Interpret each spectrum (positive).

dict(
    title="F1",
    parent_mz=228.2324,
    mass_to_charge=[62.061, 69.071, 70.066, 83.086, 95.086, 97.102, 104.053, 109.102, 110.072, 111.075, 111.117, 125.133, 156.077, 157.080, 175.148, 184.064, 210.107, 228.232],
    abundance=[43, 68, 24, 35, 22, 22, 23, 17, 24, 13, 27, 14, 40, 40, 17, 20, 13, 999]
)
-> Likely formula C14H29NO ([M+H]+, ion C14H30NO+). Eluted at 6.3 min. Energy setting: 35.
Chance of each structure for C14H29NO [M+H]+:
- 0.11 2-(dodec-1-enylamino)ethanol, CCCCCCCCCCC=CNCCO
- 0.08 2-(cyclododecylamino)ethanol, OCCNC1CCCCCCCCCCC1
- 0.81 other

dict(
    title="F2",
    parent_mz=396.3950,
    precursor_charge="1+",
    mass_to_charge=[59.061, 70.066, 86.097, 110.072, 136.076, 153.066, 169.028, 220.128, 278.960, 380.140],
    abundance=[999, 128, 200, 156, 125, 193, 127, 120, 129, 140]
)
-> Tentative composition C24H50N3O+. This ion alone may not settle the call. Eluted at 6.4 min. Energy setting: 35.

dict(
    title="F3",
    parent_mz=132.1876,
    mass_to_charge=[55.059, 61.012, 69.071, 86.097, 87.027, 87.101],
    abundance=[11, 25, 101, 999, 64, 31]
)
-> Unassigned. The spectrum may be mixed. Eluted at 6.2 min. Energy setting: 35.

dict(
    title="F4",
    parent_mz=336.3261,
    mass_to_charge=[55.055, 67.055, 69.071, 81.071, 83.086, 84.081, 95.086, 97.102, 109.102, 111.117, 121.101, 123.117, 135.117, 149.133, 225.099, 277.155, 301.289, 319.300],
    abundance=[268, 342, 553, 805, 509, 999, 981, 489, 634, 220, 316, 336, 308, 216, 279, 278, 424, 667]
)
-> Mass differences fit NH3 to 319.300, H2O + NH3 to 301.289. Tentatively the lipid FA 22:2 amide (C22H41NO, [M+H]+). Eluted at 6.4 min. Energy setting: 35.

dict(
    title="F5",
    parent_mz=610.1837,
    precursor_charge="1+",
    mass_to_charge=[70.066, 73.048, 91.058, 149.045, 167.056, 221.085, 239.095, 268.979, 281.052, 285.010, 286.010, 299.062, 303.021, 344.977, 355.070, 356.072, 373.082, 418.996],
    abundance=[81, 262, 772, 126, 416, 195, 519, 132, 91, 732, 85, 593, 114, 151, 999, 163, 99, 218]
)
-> Likely siloxane background ion. Eluted at 6.3 min. Energy setting: 35.

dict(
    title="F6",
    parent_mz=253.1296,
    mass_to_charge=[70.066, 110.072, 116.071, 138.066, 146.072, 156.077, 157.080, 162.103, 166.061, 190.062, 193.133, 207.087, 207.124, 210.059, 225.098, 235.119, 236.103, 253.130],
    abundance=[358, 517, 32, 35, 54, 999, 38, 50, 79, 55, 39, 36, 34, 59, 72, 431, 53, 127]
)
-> Mass differences fit H2O to 235.119. [M+H]+ of C11H16N4O3; probably Pro-His, O=C(O)C(Cc1cnc[nH]1)NC(=O)C1CCCN1 or a near isomer. Class: Carboxylic acids and derivatives. Eluted at 6.2 min. Energy setting: 35.
Chance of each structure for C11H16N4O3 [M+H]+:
- 0.75 Pro-His, O=C(O)C(Cc1cnc[nH]1)NC(=O)C1CCCN1
- 0.25 other

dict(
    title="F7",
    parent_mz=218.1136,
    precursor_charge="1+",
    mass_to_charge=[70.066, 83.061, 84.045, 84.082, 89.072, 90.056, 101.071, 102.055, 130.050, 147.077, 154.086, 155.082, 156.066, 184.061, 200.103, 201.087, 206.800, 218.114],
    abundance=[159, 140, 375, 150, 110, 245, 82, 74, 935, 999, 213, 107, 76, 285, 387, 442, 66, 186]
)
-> Mass differences fit NH3 to 201.087, H2O to 200.103, C5H7NO3 to 89.072. Tentatively Alanyl-l-glutamine, CC(N)C(=O)NC(CCC(N)=O)C(=O)O or a related isomer (C8H15N3O4, [M+H]+). Class: Carboxylic acids and derivatives. Eluted at 6.3 min. Energy setting: 35.
Chance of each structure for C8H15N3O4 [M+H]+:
- 0.57 Alanyl-l-glutamine, CC(N)C(=O)NC(CCC(N)=O)C(=O)O
- 0.43 other

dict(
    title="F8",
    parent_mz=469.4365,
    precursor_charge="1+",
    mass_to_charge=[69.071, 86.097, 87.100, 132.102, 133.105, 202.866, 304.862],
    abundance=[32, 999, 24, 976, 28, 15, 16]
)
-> Tentative composition C28H57N2O3+. Class: Carboxylic acids and derivatives. Eluted at 6.3 min. Energy setting: 35.

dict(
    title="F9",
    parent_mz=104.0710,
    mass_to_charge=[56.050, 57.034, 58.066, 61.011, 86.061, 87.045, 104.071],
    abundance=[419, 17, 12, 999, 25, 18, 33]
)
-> Likely formula C4H9NO2 ([M+H]+, ion C4H10NO2+). Much of the strong signal is not assigned to this ion. The spectrum may be mixed. Eluted at 6.4 min. Energy setting: 35.

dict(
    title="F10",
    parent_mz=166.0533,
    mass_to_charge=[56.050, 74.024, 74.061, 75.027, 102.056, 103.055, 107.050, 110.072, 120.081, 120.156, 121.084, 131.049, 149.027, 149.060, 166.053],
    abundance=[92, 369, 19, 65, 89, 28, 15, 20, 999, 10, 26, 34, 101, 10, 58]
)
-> Mass differences fit NH3 to 149.027. [M+H]+ of C5H11NO3S, probably Methionine sulfoxide, C[S+]([O-])CCC(N)C(=O)O. Much of the strong signal is not assigned to this ion. Eluted at 6.4 min. Energy setting: 35.

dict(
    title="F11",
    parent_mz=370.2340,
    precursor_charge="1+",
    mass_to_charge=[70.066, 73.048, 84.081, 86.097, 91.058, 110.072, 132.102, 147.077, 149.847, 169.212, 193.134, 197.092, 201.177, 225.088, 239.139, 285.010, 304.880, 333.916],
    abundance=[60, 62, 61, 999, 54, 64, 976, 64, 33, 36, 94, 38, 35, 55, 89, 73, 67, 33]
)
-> Tentative composition C18H32N3O5+. Eluted at 6.4 min. Energy setting: 35.

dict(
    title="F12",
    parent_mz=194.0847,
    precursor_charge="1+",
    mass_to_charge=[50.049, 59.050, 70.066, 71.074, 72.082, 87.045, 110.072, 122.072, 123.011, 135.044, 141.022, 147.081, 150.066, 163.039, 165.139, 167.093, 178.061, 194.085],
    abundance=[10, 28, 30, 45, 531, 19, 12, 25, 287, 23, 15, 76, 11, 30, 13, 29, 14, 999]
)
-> Tentative composition C7H16NO3S+. Eluted at 6.4 min. Energy setting: 35.
Chance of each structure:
- 0.14 C=C[N+](C)(C)CCCS(=O)(=O)O as [M]+ (in silico)
- 0.04 3-[2-hydroxypropyl(methyl)amino]propane-1-sulfonic acid, CC(O)CN(C)CCCS(=O)(=O)O as [M+H-H2O]+
- 0.82 other

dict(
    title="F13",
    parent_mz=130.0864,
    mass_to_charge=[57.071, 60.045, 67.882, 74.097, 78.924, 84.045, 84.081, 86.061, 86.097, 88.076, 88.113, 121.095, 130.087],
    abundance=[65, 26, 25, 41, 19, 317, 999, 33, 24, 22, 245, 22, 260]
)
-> Mass differences fit CH2O2 to 84.081, C2H6O to 84.045. Likely formula C6H11NO2 ([M+H]+, ion C6H12NO2+). The spectrum may be mixed. Eluted at 6.3 min. Energy setting: 35.

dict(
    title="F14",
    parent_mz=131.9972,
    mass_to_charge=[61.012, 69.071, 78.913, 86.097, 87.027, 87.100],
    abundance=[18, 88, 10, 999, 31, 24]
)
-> No confident match or formula. The spectrum may be mixed. Eluted at 6.3 min. Energy setting: 35.

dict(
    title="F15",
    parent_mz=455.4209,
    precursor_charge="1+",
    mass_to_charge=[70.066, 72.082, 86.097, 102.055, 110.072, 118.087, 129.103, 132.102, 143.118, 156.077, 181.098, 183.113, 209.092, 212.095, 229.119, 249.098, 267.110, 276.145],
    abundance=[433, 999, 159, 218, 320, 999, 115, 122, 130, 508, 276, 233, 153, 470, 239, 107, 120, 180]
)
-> Small ions: 156.077 C6H10N3O2+, 143.118 C7H15N2O+, 118.087 C5H12NO2+, 110.072 C5H8N3+, 102.055 C4H8NO2+, 86.097 C5H12N+, 72.082 C4H10N+, 70.066 C4H8N+. Often a marker: 110.072 (histidine immonium), 86.097 (leucine or isoleucine immonium), 70.066 (proline immonium); isomers are possible. Eluted at 6.3 min. Energy setting: 35.

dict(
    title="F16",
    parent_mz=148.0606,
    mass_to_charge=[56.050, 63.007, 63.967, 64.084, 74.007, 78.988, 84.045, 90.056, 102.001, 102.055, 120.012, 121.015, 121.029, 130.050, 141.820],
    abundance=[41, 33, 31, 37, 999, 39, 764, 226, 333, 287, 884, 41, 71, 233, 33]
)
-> Mass differences fit CH2O2 + H2O to 84.045. Likely formula C5H9NO4 ([M+H]+, ion C5H10NO4+). The spectrum may be mixed. Eluted at 6.3 min. Energy setting: 35.

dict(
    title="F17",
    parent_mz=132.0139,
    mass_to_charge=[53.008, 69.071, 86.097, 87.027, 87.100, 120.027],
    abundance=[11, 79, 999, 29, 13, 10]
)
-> Unknown. The spectrum may be mixed. Eluted at 6.3 min. Energy setting: 35.

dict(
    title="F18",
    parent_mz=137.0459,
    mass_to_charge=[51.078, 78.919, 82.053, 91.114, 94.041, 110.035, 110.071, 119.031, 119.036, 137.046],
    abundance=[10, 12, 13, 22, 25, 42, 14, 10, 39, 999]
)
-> Mass differences fit H2O to 119.036, HCN to 110.035, HNCO to 94.041. [M+H]+ of C5H4N4O; best candidate, uncertain: Hypoxanthine, Oc1ncnc2nc[nH]c12. Eluted at 6.3 min. Energy setting: 35.
Chance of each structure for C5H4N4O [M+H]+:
- 0.53 Hypoxanthine, Oc1ncnc2nc[nH]c12
- 0.11 Allopurinol, Oc1ncnc2n[nH]cc12
- 0.36 other

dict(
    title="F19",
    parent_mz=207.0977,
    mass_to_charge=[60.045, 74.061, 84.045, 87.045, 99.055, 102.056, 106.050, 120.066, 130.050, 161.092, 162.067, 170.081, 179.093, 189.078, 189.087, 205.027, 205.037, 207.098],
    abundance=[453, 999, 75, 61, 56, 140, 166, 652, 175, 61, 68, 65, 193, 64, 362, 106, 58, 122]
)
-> Mass differences fit H2O to 189.087. Tentatively Serinylthreonine, CC(O)C(NC(=O)C(N)CO)C(=O)O or a related isomer (C7H14N2O5, [M+H]+). Class: Carboxylic acids and derivatives. Eluted at 6.4 min. Energy setting: 35.
Chance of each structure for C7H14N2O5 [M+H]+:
- 0.69 Serinylthreonine, CC(O)C(NC(=O)C(N)CO)C(=O)O
- 0.31 other

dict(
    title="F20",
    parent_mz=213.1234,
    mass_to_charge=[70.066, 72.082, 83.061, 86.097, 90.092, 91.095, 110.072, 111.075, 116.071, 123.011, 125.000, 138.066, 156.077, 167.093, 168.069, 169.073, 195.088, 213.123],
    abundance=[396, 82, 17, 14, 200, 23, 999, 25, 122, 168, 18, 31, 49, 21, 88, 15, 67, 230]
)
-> Likely formula C10H16N2O3 ([M+H]+, ion C10H17N2O3+). The spectrum may be mixed. Eluted at 6.3 min. Energy setting: 35.

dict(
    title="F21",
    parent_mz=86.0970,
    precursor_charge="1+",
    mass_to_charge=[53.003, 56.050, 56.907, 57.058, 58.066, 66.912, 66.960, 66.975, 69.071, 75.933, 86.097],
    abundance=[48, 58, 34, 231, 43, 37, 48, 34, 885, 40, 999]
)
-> Mass differences fit NH3 to 69.071. Small ions: 69.071 C5H9+. Eluted at 6.3 min. Energy setting: 35.

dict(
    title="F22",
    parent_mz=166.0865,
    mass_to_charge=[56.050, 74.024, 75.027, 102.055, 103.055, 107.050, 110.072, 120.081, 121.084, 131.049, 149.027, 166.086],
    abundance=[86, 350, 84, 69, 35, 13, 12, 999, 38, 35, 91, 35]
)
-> Mass differences fit CH2O2 to 120.081. [M+H]+ of C9H11NO2, probably Phenylalanine, NC(Cc1ccccc1)C(=O)O. Class: Carboxylic acids and derivatives. This scan alone may not settle the call. The spectrum may be mixed. Eluted at 6.3 min. Energy setting: 35.
Chance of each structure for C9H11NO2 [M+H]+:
- 0.85 Phenylalanine, NC(Cc1ccccc1)C(=O)O
- 0.15 other

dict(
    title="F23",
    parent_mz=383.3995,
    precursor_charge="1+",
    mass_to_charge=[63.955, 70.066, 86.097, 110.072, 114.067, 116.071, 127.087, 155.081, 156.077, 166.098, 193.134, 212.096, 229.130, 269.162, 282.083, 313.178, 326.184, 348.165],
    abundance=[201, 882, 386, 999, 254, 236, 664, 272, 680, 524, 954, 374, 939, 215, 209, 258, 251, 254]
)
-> Tentative composition C24H51N2O+. This ion alone may not settle the call. Eluted at 6.3 min. Energy setting: 35.

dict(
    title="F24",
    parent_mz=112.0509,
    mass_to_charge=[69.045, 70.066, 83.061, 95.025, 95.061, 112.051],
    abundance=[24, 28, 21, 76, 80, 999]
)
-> Mass differences fit NH3 to 95.025, HNCO to 69.045. Likely formula C4H5N3O ([M+H]+, ion C4H6N3O+). Eluted at 6.2 min. Energy setting: 35.

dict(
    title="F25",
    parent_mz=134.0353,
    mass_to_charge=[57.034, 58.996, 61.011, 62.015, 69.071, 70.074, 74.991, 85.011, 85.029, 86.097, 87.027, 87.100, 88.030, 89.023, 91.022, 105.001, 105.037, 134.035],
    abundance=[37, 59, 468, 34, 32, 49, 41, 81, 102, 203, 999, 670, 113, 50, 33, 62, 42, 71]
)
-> Small ions: 85.029 C4H5O2+. The spectrum may be mixed. Eluted at 6.4 min. Energy setting: 35.

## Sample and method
Sample origin: Bacteroides thetaiotaomicron
Instrument: Thermo Q-Exactive HF
Preparation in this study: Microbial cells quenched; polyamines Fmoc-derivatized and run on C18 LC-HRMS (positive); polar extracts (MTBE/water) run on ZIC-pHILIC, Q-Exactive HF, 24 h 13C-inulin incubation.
Sample: time: 24 h; material: microbial cells; method: HILIC-HRMS; treatment: 13C-labelled inulin tracer; strain: ATCC 29148
Project: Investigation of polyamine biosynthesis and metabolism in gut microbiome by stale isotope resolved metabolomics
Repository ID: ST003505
